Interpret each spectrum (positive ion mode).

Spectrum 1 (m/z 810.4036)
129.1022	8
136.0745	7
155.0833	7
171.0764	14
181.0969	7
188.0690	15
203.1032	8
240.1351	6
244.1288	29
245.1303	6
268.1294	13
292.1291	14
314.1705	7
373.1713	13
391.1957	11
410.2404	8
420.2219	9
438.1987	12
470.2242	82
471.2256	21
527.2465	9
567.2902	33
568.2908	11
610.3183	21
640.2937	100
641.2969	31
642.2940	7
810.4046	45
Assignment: Low-mass fragments fit 171.0764 C7H11N2O3+, 129.1022 C6H13N2O+. Eluted at 230 s.

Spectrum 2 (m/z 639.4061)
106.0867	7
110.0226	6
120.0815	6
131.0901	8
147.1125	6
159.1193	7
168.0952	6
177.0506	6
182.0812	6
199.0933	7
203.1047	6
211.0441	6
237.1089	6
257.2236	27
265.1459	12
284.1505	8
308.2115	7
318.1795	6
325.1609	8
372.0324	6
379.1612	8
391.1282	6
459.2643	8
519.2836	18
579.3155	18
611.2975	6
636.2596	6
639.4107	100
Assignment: Low-mass fragments fit 147.1125 C6H15N2O2+, 120.0815 C8H10N+, 106.0867 C4H12NO2+. Eluted at 533 s.

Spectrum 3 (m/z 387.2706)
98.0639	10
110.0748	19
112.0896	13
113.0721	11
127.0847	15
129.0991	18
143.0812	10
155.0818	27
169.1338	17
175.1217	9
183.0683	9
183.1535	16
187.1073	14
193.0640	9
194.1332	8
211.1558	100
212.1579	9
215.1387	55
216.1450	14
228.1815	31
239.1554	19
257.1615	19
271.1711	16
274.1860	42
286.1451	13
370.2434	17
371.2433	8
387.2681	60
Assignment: Losses from the precursor: NH3 to 370.2434. Low-mass fragments fit 169.1338 C9H17N2O+, 155.0818 C7H11N2O2+, 143.0812 C6H11N2O2+. Eluted at 171 s.

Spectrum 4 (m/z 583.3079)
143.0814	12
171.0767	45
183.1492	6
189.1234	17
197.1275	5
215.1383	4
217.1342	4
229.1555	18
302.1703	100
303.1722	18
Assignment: Low-mass fragments fit 171.0767 C7H11N2O3+, 143.0814 C6H11N2O2+. Candidate ion formulas, none certain: C26H43N6O9+, score 0.09. Eluted at 321 s.

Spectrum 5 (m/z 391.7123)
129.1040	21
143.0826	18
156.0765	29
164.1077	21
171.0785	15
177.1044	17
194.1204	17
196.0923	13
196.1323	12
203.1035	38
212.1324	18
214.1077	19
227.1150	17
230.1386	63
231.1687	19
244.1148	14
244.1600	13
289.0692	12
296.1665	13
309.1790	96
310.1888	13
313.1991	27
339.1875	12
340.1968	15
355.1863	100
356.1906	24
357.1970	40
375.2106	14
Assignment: Low-mass fragments fit 164.1077 C10H14NO+, 156.0765 C6H10N3O2+. Eluted at 184 s.

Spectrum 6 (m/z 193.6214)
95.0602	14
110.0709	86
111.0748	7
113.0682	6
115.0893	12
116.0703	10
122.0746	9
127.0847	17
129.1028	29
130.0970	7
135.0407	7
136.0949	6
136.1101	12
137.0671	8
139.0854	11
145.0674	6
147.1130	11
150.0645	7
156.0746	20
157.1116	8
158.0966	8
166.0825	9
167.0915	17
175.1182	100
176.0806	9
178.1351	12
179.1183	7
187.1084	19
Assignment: Unassigned. Eluted at 57 s.

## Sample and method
Source: Cutibacterium acnes
Acquired on: maXis
Preparation in this study: XAD16 resin extracted with methanol, freeze-dried and resuspended; UPLC (Kinetex C18 50x2.1 mm) with maXis Q-TOF, ESI positive, MS/MS.
Study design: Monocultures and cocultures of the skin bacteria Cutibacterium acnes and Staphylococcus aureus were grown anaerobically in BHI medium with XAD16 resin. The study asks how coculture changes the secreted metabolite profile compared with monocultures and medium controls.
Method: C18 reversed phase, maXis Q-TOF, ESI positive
Material: culture XAD16 extract
Strain: KPA171202
Treatment: monoculture
Setting: anaerobic
Medium: BHI with XAD16
Extract: methanol-water (4:1)
Data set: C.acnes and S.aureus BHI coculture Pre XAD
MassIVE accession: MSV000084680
